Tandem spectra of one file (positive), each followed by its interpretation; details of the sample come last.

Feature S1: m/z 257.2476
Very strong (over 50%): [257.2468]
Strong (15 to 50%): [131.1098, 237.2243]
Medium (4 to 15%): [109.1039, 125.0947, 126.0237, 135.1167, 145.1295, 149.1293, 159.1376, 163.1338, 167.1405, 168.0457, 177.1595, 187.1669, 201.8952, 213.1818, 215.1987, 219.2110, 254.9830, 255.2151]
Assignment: Best ion formula, uncertain: C16H33O2+. RT = 12.4 min

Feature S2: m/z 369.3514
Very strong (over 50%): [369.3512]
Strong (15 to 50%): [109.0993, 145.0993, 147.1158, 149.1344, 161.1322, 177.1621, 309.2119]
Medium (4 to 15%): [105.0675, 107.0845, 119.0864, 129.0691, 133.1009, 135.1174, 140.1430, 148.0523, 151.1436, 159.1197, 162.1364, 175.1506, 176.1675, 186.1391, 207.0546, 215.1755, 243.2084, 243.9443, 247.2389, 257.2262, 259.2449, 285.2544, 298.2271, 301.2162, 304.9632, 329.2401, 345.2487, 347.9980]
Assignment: Best ion formula, uncertain: C27H45+. RT = 12.4 min

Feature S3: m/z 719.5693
Very strong (over 50%): [184.0740]
Strong (15 to 50%): [185.0754, 577.5616, 719.5732 [precursor]]
Medium (4 to 15%): [125.0001 [C2H6O4P+], 177.9949, 184.1002, 200.9547, 218.1297, 243.9412, 244.9711, 270.9695, 278.2978, 308.2983, 310.8405, 346.7962, 444.8748, 445.0594, 447.8998, 456.8334, 461.2338, 513.4125, 574.5071, 578.5414, 582.8878, 583.9260, 585.9380, 595.8942, 597.9315, 633.5234, 643.4704, 649.2029, 650.8773, 670.9431, 717.5842, 717.9484]
Assignment: Best ion formula, uncertain: C39H80N2O7P+. This ion alone may not settle the call. Confidence 0.64. RT = 12.7 min

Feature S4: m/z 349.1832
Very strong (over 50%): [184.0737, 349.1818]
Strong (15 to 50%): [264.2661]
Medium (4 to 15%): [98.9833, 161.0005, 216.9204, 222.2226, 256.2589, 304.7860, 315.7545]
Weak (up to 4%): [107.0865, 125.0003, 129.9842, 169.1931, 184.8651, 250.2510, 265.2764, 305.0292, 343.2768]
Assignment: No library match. Formula: undetermined. Low-mass fragments fit 169.1931 C12H25+, 107.0865 C8H11+. RT = 13.0 min

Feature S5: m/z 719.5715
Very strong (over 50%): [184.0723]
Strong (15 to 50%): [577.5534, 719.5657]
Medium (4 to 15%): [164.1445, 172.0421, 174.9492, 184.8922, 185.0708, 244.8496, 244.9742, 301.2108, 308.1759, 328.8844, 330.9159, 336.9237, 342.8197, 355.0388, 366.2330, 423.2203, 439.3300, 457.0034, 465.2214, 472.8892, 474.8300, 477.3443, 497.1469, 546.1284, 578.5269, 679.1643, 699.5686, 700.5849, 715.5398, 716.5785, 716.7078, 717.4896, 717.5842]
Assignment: A weak lead: PC O-32:1, C40H80NO7P, [M+H]+. The selected precursor is its M+1 isotope peak. Confidence 0.55. RT = 12.7 min

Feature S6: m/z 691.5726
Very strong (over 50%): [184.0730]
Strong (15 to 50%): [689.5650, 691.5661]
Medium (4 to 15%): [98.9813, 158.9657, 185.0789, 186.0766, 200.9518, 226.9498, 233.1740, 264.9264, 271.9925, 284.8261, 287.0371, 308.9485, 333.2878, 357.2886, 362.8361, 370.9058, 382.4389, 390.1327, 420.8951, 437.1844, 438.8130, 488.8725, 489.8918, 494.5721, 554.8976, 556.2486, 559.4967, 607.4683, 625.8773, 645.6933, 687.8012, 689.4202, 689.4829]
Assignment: A weak lead: SM 33:0;O2, C38H79N2O6P, [M+H]+. RT = 12.7 min

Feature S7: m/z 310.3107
Very strong (over 50%): [310.3096 [precursor]]
Strong (15 to 50%): [293.2843 [C20H37O+ (loss of NH3)]]
Medium (4 to 15%): [95.0861 [C7H11+], 125.0999, 128.1082 [C7H14NO+ (loss of C13H26)], 135.1138, 163.1466 [C12H19+ (loss of C8H21NO)], 167.1450, 177.1620, 223.2071 [C15H27O+ (loss of C5H13N)], 237.2167, 254.2478 [C16H32NO+ (loss of C4H8)], 275.2703 [C20H35+ (loss of H2O + NH3)], 276.2750, 294.2889]
Weak (up to 4%): [105.0900, 111.0769, 114.0955, 121.0983, 123.1165 [C9H15+ (loss of C11H25NO)], 138.1383, 139.1435, 149.1324 [C11H17+ (loss of C9H23NO)], 151.1559, 153.1296, 156.1355, 165.1686, 170.1545 [C10H20NO+ (loss of C10H20)], 179.1806 [C13H23+ (loss of C7H17NO)], 191.1844, 198.1801, 202.0735, 240.2299 [C15H30NO+ (loss of C5H10)], 241.2414, 268.2649 [C17H34NO+ (loss of C3H6)], 294.3358]
Assignment: A weak lead: FA 20:1 amide, C20H39NO, [M+H]+. Confidence 0.58. RT = 12.6 min

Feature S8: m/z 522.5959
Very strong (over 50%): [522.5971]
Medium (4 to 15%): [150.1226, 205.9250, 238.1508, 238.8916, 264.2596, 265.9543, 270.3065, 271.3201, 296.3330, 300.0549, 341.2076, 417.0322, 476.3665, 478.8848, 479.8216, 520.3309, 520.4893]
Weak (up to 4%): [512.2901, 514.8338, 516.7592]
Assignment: Best ion formula, uncertain: C36H76N+. A better scan would help confirm this. RT = 12.2 min

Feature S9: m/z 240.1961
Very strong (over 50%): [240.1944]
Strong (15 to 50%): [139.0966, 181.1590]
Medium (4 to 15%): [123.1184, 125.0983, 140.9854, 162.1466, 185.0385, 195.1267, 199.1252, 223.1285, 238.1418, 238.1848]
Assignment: Best ion formula, uncertain: C14H26NO2+. A better scan would help confirm this. RT = 13.1 min

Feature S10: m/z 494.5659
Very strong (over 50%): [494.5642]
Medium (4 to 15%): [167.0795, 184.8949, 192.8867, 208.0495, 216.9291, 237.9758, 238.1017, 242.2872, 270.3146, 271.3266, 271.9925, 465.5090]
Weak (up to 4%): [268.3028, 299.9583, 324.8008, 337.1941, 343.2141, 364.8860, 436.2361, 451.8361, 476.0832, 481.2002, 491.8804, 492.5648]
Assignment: Best ion formula, uncertain: C34H72N+. A better scan would help confirm this. RT = 12.4 min

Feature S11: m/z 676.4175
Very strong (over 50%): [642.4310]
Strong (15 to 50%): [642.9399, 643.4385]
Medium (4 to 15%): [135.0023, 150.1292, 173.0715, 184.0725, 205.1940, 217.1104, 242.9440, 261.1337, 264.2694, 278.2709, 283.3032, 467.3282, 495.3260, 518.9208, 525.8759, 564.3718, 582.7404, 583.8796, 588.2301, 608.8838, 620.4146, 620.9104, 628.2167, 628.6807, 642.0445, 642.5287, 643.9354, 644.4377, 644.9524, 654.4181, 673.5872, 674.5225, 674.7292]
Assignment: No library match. Formula: undetermined. Neutral losses: H2S to 642.4310. Low-mass fragments fit 150.1292 C10H16N+. RT = 13.0 min

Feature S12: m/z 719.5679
Very strong (over 50%): [184.0742]
Strong (15 to 50%): [719.5704 [precursor]]
Medium (4 to 15%): [135.0100, 166.0623 [C5H13NO3P+], 185.0799, 225.0767, 226.9571, 279.2645 [C19H35O+], 308.2806, 309.3088, 327.2262, 346.7812, 404.7405, 446.8874, 448.9639, 486.9097, 563.7791, 577.5503, 702.5668, 717.5855]
Assignment: Best ion formula, uncertain: C39H80N2O7P+. This ion alone may not settle the call. Confidence 0.77. RT = 12.5 min

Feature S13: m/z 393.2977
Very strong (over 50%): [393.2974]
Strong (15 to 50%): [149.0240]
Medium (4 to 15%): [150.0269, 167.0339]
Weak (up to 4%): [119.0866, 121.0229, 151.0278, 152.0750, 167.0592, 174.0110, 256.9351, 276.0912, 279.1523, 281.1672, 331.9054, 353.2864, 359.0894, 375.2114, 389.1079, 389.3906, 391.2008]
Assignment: Best ion formula, uncertain: C22H42NaO4+. A better scan would help confirm this. RT = 13.3 min

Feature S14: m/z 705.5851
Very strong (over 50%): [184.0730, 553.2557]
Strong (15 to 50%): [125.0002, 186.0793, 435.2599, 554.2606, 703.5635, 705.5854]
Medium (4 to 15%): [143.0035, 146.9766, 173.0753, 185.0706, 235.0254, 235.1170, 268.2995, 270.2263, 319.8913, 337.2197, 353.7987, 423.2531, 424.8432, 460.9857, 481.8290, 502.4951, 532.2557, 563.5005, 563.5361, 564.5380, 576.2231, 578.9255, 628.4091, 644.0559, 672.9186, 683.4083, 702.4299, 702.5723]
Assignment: Best ion formula, uncertain: C39H82N2O6P+. A better scan would help confirm this. RT = 12.1 min

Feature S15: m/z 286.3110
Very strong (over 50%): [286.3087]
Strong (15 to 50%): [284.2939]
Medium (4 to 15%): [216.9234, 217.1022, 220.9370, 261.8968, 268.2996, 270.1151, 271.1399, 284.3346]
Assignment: Best ion formula, uncertain: C18H40NO+. RT = 12.6 min

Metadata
Organism: Actinomyces sp. XH001
Mass spectrometer: maXis
This injection: material: biofilm extract
Project: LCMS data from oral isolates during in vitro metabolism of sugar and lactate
